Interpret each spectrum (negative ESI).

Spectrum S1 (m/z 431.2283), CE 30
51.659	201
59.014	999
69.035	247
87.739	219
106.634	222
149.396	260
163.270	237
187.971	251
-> The ion is C21H35O9-. A better scan would help confirm this. Some main peaks are unassigned, so the spectrum may be mixed. The spectrum may be mixed. It comes off at 1135 s.

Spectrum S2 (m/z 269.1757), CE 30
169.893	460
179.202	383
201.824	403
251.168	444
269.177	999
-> Ion formula probably C15H25O4-. The spectrum may be mixed. It comes off at 1134 s.

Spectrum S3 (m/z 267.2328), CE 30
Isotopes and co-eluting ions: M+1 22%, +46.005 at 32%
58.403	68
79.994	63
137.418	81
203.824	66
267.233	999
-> The ion is C17H31O2-. A better scan would help confirm this. It comes off at 1136 s.

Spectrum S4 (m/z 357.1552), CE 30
59.014	999	C2H3O2-
87.009	740	C3H3O3-
121.068	313
195.046	314	C13H7O2-
-> The ion is C17H25O8-. A better scan would help confirm this. The spectrum may be mixed. It comes off at 1136 s.

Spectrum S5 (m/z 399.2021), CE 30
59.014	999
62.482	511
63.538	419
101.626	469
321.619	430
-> Ion formula probably C20H31O8-. A better scan would help confirm this. Some main peaks are unassigned, so the spectrum may be mixed. The spectrum may be mixed. It comes off at 1135 s.

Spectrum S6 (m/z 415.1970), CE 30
59.014	999	C2H3O2-
80.928	140
87.009	330	C3H3O3-
103.958	154
-> The ion is C20H31O9-. A better scan would help confirm this. The spectrum may be mixed. It comes off at 1135 s.

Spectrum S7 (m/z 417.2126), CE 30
57.628	103
59.014	999	C2H3O2-
72.703	112
85.379	106
87.009	128	C3H3O3-
335.794	111
-> Ion formula probably C20H33O9-. The spectrum may be mixed. It comes off at 1135 s.

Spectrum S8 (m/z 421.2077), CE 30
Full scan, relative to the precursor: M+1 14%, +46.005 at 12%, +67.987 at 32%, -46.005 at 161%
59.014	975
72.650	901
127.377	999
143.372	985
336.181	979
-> The ion is C19H33O10-. This ion alone may not settle the call. Some main peaks are unassigned, so the spectrum may be mixed. It comes off at 1136 s.

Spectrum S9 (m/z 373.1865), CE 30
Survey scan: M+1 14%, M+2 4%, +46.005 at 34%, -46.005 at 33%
59.014	999	C2H3O2-
61.988	310
87.009	230	C3H3O3-
199.086	206
219.828	165
331.310	186
336.758	161
-> The ion is C18H29O8-. A better scan would help confirm this. It comes off at 1135 s.

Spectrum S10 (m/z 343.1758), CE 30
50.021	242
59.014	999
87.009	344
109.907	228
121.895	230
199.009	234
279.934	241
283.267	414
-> Ion formula probably C17H27O7-. The spectrum may be mixed. It comes off at 1135 s.

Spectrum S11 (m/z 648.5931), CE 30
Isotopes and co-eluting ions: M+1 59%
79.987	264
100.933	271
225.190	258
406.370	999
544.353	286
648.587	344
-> Ion formula probably C41H78NO4-. A better scan would help confirm this. It comes off at 1134 s.

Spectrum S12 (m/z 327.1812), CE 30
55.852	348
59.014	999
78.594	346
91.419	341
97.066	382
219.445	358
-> The ion is C17H27O6-. The spectrum may be mixed. It comes off at 1136 s.

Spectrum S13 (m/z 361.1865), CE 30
57.034	213	C3H5O-
59.011	197
59.014	999	C2H3O2-
79.975	187
-> Ion formula probably C17H29O8-. The spectrum may be mixed. It comes off at 1135 s.

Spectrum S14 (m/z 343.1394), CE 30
59.014	999	C2H3O2-
68.937	250
87.008	284	C3H3O3-
196.006	269
-> Ion formula probably C16H23O8-. The spectrum may be mixed. It comes off at 1134 s.

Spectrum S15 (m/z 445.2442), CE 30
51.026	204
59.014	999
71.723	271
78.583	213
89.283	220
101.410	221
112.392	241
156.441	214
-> Ion formula probably C22H37O9-. A better scan would help confirm this. Some main peaks are unassigned, so the spectrum may be mixed. The spectrum may be mixed. It comes off at 1136 s.

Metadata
Organism: Caenorhabditis elegans
MS platform: Thermo Orbitrap ID-X Tribrid
Sample metadata: material: whole worms (day 1 adults); medium: NGM plates with OP50, 51 mM NaCl; time: day 1 adult; method: negative mode lipidomics, C18; genotype: osm-8(dr170) ptr-23(dr180) double mutant; sample source: C.Elegans tissue
Title: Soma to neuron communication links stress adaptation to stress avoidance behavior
